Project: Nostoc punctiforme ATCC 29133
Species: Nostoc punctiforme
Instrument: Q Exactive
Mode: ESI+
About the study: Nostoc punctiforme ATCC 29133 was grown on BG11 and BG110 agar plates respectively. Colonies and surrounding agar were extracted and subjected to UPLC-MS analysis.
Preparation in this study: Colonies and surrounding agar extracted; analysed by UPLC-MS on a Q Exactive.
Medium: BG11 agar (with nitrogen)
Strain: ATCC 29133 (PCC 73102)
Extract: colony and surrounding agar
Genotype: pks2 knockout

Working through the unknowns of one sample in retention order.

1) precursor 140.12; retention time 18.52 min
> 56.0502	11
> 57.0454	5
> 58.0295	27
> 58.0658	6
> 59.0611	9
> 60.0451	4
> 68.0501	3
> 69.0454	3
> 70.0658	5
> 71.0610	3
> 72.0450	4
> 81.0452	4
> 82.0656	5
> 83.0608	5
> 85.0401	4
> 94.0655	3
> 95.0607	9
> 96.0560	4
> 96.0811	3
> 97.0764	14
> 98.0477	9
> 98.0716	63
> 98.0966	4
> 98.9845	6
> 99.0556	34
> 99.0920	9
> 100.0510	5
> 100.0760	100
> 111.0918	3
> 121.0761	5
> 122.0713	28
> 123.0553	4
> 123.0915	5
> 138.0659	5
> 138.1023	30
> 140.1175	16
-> By mass alone: 99.0920 C5H11N2+, 98.0716 C4H8N3+, 97.0764 C5H9N2+, 95.0607 C5H7N2+, 70.0658 C4H8N+, 59.0611 C2H7N2+, 58.0658 C3H8N+. Formula: undetermined. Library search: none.

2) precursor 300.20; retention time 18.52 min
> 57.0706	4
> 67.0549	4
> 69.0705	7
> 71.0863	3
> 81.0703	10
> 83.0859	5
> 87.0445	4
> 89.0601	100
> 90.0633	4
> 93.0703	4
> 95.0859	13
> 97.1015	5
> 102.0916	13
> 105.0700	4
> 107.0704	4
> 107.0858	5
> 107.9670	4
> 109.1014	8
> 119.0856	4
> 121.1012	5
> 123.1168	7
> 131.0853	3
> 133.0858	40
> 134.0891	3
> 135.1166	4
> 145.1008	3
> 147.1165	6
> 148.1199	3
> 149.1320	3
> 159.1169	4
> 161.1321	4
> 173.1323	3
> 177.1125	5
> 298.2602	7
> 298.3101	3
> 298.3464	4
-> By mass alone: 123.1168 C9H15+, 121.1012 C9H13+, 109.1014 C8H13+, 107.0858 C8H11+, 102.0916 C5H12NO+, 97.1015 C7H13+, 95.0859 C7H11+, 89.0601 C4H9O2+, 83.0859 C6H11+, 81.0703 C6H9+, 69.0705 C5H9+. Formula: undetermined. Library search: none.

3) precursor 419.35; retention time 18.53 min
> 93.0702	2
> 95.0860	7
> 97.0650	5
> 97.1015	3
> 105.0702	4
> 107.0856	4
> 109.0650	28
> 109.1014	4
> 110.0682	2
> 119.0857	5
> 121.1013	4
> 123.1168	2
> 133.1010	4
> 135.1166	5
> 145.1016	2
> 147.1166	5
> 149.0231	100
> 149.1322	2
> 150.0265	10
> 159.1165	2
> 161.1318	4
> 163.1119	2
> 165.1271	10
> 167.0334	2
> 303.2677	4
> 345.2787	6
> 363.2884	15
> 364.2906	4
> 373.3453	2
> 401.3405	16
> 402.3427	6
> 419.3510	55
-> By mass alone: 109.0650 C7H9O+, 95.0860 C7H11+. Formula: undetermined. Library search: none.
